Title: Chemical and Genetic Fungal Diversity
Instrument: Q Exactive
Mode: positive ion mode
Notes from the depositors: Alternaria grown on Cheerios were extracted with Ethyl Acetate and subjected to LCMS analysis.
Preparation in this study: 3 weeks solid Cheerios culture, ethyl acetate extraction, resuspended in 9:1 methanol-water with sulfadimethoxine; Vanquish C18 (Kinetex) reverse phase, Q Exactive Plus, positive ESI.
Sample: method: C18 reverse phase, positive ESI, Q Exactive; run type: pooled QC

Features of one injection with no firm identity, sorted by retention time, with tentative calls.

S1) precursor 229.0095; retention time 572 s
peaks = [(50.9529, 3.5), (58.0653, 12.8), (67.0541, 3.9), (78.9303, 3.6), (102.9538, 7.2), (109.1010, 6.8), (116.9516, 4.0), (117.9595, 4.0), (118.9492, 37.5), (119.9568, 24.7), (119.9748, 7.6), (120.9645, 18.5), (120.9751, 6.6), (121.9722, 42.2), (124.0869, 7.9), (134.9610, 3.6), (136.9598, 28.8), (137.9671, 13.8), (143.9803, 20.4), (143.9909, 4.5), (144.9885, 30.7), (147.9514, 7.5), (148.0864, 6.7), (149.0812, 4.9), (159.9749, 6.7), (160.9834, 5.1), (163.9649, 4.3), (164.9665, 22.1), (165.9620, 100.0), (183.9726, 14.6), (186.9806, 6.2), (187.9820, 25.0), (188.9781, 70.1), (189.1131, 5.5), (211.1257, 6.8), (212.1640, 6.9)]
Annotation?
Likely inorganic or metal-containing ion. Confidence 0.80.

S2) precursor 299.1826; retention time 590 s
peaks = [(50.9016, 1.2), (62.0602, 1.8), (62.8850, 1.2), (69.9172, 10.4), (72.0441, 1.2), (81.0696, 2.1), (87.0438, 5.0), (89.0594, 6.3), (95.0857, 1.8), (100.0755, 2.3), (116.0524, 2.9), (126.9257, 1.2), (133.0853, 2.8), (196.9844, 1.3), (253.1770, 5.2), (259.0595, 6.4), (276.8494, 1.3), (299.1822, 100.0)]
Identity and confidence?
Ion formula C14H28NaO5+; adduct and structure open. Another ion of the same compound would help confirm this.

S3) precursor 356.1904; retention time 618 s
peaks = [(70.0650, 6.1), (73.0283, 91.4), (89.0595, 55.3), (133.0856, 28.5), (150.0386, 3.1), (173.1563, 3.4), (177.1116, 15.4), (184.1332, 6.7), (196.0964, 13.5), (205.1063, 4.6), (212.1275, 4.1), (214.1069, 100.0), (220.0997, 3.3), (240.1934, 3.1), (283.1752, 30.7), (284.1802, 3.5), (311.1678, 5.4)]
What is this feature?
Likely formula C14H26O9 ([M+NH4]+, ion C14H30NO9+). Confidence 0.76.
Ranked candidates for C14H26O9 [M+NH4]+: O=C(O)CCOCCOCCOCCOCCOCCC(=O)O, p=0.19; O=COCCOCCOCCOCCOCCOCCOC=O (in silico), p=0.14; other, p=0.67
Peak assignments: 73.0283 C3H5O2+; 89.0595 C4H9O2+; 133.0856 C6H13O3+; 177.1116 C8H17O4+ (loss of C6H13NO5); 184.1332 C10H18NO2+ (loss of C4H12O7); 205.1063 C9H17O5+ (loss of C5H13NO4); 212.1275 C11H18NO3+ (loss of C3H12O6); 283.1752 C12H27O7+ (loss of C2H3NO2)

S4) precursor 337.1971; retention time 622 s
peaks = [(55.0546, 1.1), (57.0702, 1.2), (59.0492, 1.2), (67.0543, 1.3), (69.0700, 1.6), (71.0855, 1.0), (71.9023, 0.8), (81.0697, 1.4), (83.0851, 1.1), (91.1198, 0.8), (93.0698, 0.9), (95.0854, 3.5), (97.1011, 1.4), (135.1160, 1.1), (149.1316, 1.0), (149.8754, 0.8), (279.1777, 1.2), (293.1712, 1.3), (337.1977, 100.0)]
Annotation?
Low-mass fragments fit 149.1316 C11H17+, 135.1160 C10H15+, 97.1011 C7H13+, 95.0854 C7H11+, 93.0698 C7H9+, 83.0851 C6H11+, 81.0697 C6H9+, 71.0855 C5H11+, 69.0700 C5H9+, 67.0543 C5H7+, 59.0492 C3H7O+, 57.0702 C4H9+, 55.0546 C4H7+. Ranked ion formulas (unconfirmed): C15H33N2O2S2+ (81% of fragment height); C17H30NaO5+ (81% of fragment height).

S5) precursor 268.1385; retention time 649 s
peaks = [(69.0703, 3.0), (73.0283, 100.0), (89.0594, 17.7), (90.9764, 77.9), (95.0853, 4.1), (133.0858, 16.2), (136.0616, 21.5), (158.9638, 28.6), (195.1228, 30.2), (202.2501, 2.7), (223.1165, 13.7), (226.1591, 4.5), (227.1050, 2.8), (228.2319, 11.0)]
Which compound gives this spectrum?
Mass differences fit CH3NO to 223.1165. Low-mass fragments fit 136.0616 C5H6N5+, 133.0858 C6H13O3+, 89.0594 C4H9O2+, 73.0283 C3H5O2+.

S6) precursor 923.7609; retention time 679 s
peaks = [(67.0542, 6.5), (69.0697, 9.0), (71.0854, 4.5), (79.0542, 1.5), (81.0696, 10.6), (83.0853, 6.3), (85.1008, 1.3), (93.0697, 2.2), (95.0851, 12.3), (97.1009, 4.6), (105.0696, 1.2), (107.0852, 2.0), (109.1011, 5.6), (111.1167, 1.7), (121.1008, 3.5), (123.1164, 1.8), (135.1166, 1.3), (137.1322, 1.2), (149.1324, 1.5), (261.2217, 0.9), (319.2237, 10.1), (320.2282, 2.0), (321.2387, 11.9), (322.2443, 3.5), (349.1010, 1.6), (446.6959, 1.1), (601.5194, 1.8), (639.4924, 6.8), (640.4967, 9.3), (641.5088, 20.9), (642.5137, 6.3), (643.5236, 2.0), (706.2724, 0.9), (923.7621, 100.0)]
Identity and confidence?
Best ion formula, uncertain: C57H104NaO7+.
Peak assignments: 67.0542 C5H7+; 69.0697 C5H9+; 71.0854 C5H11+; 79.0542 C6H7+; 81.0696 C6H9+; 83.0853 C6H11+; 85.1008 C6H13+; 93.0697 C7H9+; 95.0851 C7H11+; 97.1009 C7H13+; 105.0696 C8H9+; 107.0852 C8H11+; 109.1011 C8H13+; 111.1167 C8H15+; 121.1008 C9H13+; 123.1164 C9H15+; 135.1166 C10H15+; 137.1322 C10H17+; 149.1324 C11H17+; 261.2217 C18H29O+; 319.2237 C18H32NaO3+; 321.2387 C18H34NaO3+; 601.5194 C39H69O4+; 639.4924 C39H68NaO5+; 641.5088 C39H70NaO5+; 643.5236 C39H72NaO5+; 923.7621 C57H104NaO7+ precursor

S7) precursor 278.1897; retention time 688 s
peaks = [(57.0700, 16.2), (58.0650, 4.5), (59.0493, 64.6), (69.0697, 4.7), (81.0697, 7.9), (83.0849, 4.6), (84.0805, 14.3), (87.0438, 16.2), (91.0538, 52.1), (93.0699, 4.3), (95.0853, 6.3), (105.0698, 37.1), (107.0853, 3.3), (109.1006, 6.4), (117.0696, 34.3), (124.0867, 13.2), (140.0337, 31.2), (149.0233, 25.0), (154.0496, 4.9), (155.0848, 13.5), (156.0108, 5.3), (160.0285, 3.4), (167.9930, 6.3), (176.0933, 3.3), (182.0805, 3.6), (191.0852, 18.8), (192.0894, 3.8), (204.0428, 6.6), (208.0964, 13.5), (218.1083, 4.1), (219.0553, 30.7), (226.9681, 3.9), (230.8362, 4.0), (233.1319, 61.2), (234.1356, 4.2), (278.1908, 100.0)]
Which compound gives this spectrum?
Ion formula C20H24N+; adduct and structure open. Likely class: Dibenzocycloheptenes. Confidence 1.00.
Peak assignments: 57.0700 C4H9+; 58.0650 C3H8N+; 69.0697 C5H9+; 81.0697 C6H9+ (loss of C14H15N); 83.0849 C6H11+ (loss of C14H13N); 84.0805 C5H10N+ (loss of C15H14); 91.0538 C7H7+ (loss of C13H17N); 93.0699 C7H9+ (loss of C13H15N); 95.0853 C7H11+ (loss of C13H13N); 105.0698 C8H9+ (loss of C12H15N); 107.0853 C8H11+ (loss of C12H13N); 109.1006 C8H13+ (loss of C12H11N); 117.0696 C9H9+ (loss of C11H15N); 155.0848 C12H11+ (loss of C8H13N); 191.0852 C15H11+ (loss of C5H13N); 233.1319 C18H17+ (loss of C2H7N); 278.1908 C20H24N+ precursor

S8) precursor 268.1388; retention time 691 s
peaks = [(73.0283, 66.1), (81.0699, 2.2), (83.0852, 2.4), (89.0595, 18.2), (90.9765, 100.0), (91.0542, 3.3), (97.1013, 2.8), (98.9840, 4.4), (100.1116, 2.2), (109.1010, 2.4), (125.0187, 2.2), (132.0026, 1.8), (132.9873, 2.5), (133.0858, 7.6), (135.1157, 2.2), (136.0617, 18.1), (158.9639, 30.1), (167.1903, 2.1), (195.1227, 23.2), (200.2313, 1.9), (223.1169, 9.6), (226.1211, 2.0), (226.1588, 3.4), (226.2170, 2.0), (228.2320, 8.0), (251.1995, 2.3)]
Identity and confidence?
Low-mass fragments fit 136.0617 C5H6N5+, 133.0858 C6H13O3+, 89.0595 C4H9O2+, 73.0283 C3H5O2+.

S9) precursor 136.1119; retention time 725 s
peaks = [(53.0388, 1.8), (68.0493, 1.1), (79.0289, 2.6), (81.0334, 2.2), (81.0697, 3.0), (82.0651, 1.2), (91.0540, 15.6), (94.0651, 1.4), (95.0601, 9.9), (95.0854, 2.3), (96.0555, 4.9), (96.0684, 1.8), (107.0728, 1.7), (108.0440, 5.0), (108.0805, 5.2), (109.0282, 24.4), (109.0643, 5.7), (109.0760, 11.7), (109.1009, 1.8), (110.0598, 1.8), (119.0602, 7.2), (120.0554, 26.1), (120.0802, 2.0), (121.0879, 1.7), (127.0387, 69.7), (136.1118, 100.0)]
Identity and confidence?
Best ion formula, uncertain: C9H14N+.

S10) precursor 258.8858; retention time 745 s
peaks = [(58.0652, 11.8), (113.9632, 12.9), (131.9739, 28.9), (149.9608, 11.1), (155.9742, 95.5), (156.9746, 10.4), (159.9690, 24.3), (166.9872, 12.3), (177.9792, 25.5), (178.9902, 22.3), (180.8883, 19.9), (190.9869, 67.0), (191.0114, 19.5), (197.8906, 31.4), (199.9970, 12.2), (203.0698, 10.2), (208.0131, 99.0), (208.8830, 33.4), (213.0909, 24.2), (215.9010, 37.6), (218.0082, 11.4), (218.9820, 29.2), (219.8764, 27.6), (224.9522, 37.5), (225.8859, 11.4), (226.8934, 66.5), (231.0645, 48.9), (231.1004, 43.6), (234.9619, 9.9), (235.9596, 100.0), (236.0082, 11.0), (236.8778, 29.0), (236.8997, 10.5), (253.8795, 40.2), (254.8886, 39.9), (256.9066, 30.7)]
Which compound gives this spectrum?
Likely inorganic or metal-containing ion. Confidence 0.80.
